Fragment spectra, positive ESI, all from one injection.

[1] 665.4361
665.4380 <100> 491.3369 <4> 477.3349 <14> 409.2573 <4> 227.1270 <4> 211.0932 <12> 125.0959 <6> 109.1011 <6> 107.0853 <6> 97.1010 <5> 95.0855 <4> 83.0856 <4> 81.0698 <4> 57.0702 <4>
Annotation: Fragments with one fitting formula: 125.0959 C8H13O+, 109.1011 C8H13+, 107.0853 C8H11+, 97.1010 C7H13+, 95.0855 C7H11+, 83.0856 C6H11+, 81.0698 C6H9+, 57.0702 C4H9+. Eluted at 8.3 min.

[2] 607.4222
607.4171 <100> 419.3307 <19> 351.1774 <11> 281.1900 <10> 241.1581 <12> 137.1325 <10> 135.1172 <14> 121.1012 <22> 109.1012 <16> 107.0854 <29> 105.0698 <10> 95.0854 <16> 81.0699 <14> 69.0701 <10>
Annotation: Fragments with one fitting formula: 137.1325 C10H17+, 135.1172 C10H15+, 109.1012 C8H13+, 107.0854 C8H11+, 105.0698 C8H9+, 95.0854 C7H11+, 81.0699 C6H9+, 69.0701 C5H9+. Formula candidates: C36H55N4O4+, score 0.24. Eluted at 8.3 min.

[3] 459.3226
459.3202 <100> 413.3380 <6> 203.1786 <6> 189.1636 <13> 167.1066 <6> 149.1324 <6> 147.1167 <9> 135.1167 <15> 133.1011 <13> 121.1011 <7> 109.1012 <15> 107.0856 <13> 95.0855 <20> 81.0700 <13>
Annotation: Fragments with one fitting formula: 167.1066 C10H15O2+, 149.1324 C11H17+, 147.1167 C11H15+, 135.1167 C10H15+, 133.1011 C10H13+, 109.1012 C8H13+, 107.0856 C8H11+, 95.0855 C7H11+, 81.0700 C6H9+. Formula candidates: C27H43N2O4+, score 0.12. Eluted at 8.8 min.

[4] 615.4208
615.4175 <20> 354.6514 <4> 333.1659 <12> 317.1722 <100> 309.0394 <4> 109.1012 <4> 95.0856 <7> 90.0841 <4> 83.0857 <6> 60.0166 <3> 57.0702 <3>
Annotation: Fragments with one fitting formula: 95.0856 C7H11+, 83.0857 C6H11+. Eluted at 8.7 min.

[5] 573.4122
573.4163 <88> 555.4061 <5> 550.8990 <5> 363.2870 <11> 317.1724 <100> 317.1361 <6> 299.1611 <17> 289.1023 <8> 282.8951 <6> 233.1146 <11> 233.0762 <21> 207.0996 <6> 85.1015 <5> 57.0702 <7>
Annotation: Fragments with one fitting formula: 85.1015 C6H13+, 57.0702 C4H9+. Eluted at 9.0 min.

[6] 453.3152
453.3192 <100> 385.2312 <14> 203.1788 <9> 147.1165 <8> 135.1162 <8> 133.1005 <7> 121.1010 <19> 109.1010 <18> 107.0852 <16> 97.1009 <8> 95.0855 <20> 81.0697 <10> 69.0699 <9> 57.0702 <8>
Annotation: Fragments with one fitting formula: 147.1165 C11H15+, 109.1010 C8H13+, 107.0852 C8H11+, 97.1009 C7H13+, 95.0855 C7H11+, 81.0697 C6H9+, 69.0699 C5H9+, 57.0702 C4H9+. Formula candidates: C33H41O+, score 0.46. Eluted at 8.4 min.

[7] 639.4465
383.2041 <26> 227.1272 <31>(C12H19O4+) 189.1119 <55>(C9H17O4+) 175.0965 <53>(C8H15O4+) 125.0959 <67>(C8H13O+) 111.0804 <51>(C7H11O+) 109.1011 <23>(C8H13+) 97.1011 <71>(C7H13+) 95.0854 <47>(C7H11+) 83.0856 <100>(C6H11+) 81.0699 <29>(C6H9+) 71.0858 <25>(C5H11+) 57.0703 <30>(C4H9+) 55.0546 <35>(C4H7+)
Annotation: Tentative composition C36H63O9+. Eluted at 8.8 min.

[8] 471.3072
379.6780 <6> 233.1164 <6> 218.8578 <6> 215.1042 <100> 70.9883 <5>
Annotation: Formula candidates: C22H48O8P+, score 0.11. Eluted at 9.4 min.

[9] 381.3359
143.0703 <9>(C7H11O3+) 125.0596 <12>(C7H9O2+) 109.1012 <6>(C8H13+) 97.1009 <4> 97.0648 <100>(C6H9O+) 95.0859 <10>(C7H11+) 85.1012 <5>(C6H13+) 83.0857 <4>(C6H11+) 81.0700 <12>(C6H9+) 79.0543 <6>(C6H7+) 71.0857 <7>(C5H11+) 69.0702 <20>(C5H9+) 67.0545 <6>(C5H7+) 57.0704 <11>(C4H9+)
Annotation: Likely formula C24H44O3 ([M+H]+, ion C24H45O3+). Class: Fatty Acyls. Eluted at 8.5 min.

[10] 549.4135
549.4120 <31>(C33H57O6+ (precursor)) 293.1735 <100> 275.1632 <33>(C17H23O3+) 209.1172 <26>(C12H17O3+) 195.1010 <37>(C11H15O3+) 183.1014 <50>(C10H15O3+) 167.1069 <33>(C10H15O2+) 165.0906 <16>(C10H13O2+) 149.0962 <51>(C10H13O+) 123.0416 <38> 121.1011 <23> 109.1013 <26>(C8H13+) 107.0856 <18>(C8H11+) 81.0699 <24>(C6H9+)
Annotation: Tentative composition C33H57O6+. Another ion of the same compound would help confirm this. Eluted at 9.2 min.

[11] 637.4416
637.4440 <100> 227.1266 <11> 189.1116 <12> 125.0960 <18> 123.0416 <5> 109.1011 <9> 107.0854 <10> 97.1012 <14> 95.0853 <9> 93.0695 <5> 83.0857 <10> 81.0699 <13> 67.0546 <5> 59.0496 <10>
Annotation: Fragments with one fitting formula: 125.0960 C8H13O+, 109.1011 C8H13+, 107.0854 C8H11+, 97.1012 C7H13+, 95.0853 C7H11+, 93.0695 C7H9+, 83.0857 C6H11+, 81.0699 C6H9+, 67.0546 C5H7+, 59.0496 C3H7O+. Eluted at 8.3 min.

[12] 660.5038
483.3688 <32>(C28H51O6+) 455.3736 <27>(C27H51O5+) 387.2375 <48>(C20H35O7+) 369.2274 <60> 313.2731 <31>(C19H37O3+) 245.1379 <25>(C12H21O5+) 227.1277 <66>(C12H19O4+) 189.1119 <87>(C9H17O4+) 125.0960 <100>(C8H13O+) 107.0854 <24>(C8H11+) 97.1012 <80>(C7H13+) 83.0856 <28>(C6H11+) 57.0704 <20>(C4H9+) 55.0547 <19>(C4H7+)
Annotation: Tentative composition C36H70NO9+. Eluted at 9.0 min.

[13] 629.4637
373.2210 <31>(C19H33O7+) 355.2115 <39>(C19H31O6+) 313.2734 <37>(C19H37O3+) 245.1382 <20>(C12H21O5+) 227.1277 <29>(C12H19O4+) 213.1118 <33>(C11H17O4+) 189.1118 <37>(C9H17O4+) 175.0964 <59>(C8H15O4+) 129.0909 <25>(C7H13O2+) 125.0959 <51>(C8H13O+) 111.0802 <36>(C7H11O+) 97.1012 <43>(C7H13+) 83.0856 <100>(C6H11+) 55.0547 <23>(C4H7+)
Annotation: Tentative composition C35H65O9+. Eluted at 8.8 min.

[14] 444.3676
375.7288 <2> 292.2101 <2> 171.1013 <2> 153.0909 <43>(C9H13O2+) 113.0597 <10>(C6H9O2+) 111.0804 <42>(C7H11O+) 97.0648 <16>(C6H9O+) 95.0854 <3> 95.0491 <100>(C6H7O+) 93.0699 <7>(C7H9+) 83.0492 <4>(C5H7O+) 81.0700 <3> 57.0702 <3> 51.9089 <2>
Annotation: Tentative composition C25H50NO5+. Another ion of the same compound would help confirm this. Eluted at 8.5 min.

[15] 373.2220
373.2249 <31>(C19H33O7+ (precursor)) 245.1372 <14> 189.1111 <18>(C9H17O4+) 175.0963 <44>(C8H15O4+) 157.0864 <12>(C8H13O3+) 125.0962 <44>(C8H13O+) 111.0805 <42>(C7H11O+) 107.0855 <21>(C8H11+) 97.1012 <43>(C7H13+) 93.0697 <10>(C7H9+) 83.0856 <100>(C6H11+) 79.0544 <16>(C6H7+) 69.0703 <14>(C5H9+) 55.0547 <52>(C4H7+)
Annotation: Tentative composition C19H33O7+. Eluted at 8.9 min.

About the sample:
Source given for the study: environmental samples
Acquired on: Q Exactive
This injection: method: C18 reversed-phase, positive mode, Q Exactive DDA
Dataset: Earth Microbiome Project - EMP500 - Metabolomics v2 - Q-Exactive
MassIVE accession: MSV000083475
